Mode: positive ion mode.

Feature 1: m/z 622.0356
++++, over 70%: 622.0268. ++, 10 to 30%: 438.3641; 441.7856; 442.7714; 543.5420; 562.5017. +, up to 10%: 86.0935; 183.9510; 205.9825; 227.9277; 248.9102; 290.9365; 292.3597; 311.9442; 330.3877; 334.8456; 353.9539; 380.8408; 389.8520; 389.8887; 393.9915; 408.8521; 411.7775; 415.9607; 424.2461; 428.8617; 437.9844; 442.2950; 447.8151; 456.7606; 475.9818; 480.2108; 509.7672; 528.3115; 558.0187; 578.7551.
Precursor loses CH2O2 + H2O to 558.0187, C6H10O4 to 475.9818. RT 3.2 min.

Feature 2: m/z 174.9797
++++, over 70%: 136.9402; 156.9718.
Likely inorganic or metal-containing ion. A better scan would help confirm this. Estimated probability 0.74. RT 3.7 min.

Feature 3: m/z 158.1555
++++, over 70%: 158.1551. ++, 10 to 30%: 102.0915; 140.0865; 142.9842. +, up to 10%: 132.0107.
Ion formula probably C9H20NO+. A better scan would help confirm this. RT 4.4 min.

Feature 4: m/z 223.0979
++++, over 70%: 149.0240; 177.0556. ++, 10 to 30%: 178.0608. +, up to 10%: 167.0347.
[M+H]+ of C12H14O4, probably Diethyl phthalate, CCOC(=O)c1ccccc1C(=O)OCC. A better scan would help confirm this. Estimated probability 0.83. RT 4.7 min.
Annotated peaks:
  m/z 177.0556 C10H9O3+ (loss of C2H6O)
  m/z 167.0347 C8H7O4+ (loss of C4H8)
  m/z 149.0240 C8H5O3+ (loss of C4H10O)
Chance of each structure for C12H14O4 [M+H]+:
  0.83 Diethyl phthalate, CCOC(=O)c1ccccc1C(=O)OCC
  0.17 something else

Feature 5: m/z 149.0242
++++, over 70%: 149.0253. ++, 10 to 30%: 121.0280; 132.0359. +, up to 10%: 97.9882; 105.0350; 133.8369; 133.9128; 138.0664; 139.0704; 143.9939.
Ion formula probably C8H5O3+. RT 4.7 min.

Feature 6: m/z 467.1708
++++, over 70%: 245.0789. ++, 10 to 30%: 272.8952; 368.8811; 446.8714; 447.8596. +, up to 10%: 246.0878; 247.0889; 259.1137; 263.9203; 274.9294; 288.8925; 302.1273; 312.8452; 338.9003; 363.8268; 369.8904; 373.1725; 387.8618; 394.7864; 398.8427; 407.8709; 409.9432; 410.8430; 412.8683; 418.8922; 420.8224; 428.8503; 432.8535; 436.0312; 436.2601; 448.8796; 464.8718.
Ion formula probably C24H28NaO8+. Another ion of the same compound would help confirm this. Estimated probability 0.60. RT 4.7 min.

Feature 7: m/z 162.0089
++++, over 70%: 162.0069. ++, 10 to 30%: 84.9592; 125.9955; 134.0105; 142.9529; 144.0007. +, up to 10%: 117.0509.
Likely inorganic or metal-containing ion. A better scan would help confirm this. Estimated probability 0.75. RT 5.1 min.

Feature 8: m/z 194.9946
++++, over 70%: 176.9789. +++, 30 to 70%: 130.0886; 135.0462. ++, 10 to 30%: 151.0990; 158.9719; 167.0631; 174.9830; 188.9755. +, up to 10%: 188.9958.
Likely inorganic or metal-containing ion. A better scan would help confirm this. Estimated probability 0.75. RT 5.7 min.

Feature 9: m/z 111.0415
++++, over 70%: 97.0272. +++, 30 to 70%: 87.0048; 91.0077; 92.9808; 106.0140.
Ion formula probably C4H8NaO2+. Much of the strong signal is not assigned to this ion. RT 6.0 min.

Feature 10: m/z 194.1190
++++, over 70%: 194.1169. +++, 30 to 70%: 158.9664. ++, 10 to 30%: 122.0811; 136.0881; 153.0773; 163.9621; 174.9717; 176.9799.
Ion formula probably C11H16NO2+. A better scan would help confirm this. RT 6.1 min.

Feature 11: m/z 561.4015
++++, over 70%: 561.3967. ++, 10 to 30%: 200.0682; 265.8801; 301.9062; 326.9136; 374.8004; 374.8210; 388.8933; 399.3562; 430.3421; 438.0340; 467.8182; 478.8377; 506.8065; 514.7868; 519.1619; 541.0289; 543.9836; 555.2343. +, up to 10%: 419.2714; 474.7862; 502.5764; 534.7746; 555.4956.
Ion formula probably C28H58NaO9+. Another ion of the same compound would help confirm this. Much of the strong signal is not assigned to this ion. RT 6.6 min.

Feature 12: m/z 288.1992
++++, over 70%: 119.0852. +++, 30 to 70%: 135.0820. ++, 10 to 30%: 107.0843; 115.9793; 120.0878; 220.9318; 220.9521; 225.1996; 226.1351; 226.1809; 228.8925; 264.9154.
Likely formula C18H22O2 ([M+NH4]+, ion C18H26NO2+). A better scan would help confirm this. Estimated probability 0.88. RT 6.9 min.
Annotated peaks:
  m/z 135.0820 C9H11O+
  m/z 119.0852 C9H11+
  m/z 107.0843 C8H11+

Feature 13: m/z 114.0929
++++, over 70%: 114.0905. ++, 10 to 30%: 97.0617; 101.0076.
Ion formula probably C6H12NO+. Another ion of the same compound would help confirm this. RT 9.0 min.

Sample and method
Species: Homo sapiens
Instrument: maXis
Preparation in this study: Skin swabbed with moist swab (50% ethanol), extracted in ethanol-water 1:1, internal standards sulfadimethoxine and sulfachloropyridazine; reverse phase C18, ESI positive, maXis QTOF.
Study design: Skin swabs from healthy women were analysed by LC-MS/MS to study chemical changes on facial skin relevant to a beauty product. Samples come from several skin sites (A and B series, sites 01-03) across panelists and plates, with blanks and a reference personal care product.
Run details: method: C18 reverse phase, ESI positive, maXis; material: facial skin swab; extract: ethanol-water 1:1; clinical group: healthy
Dataset: Shiseido skin samples
Keywords: skin, beauty products
Repository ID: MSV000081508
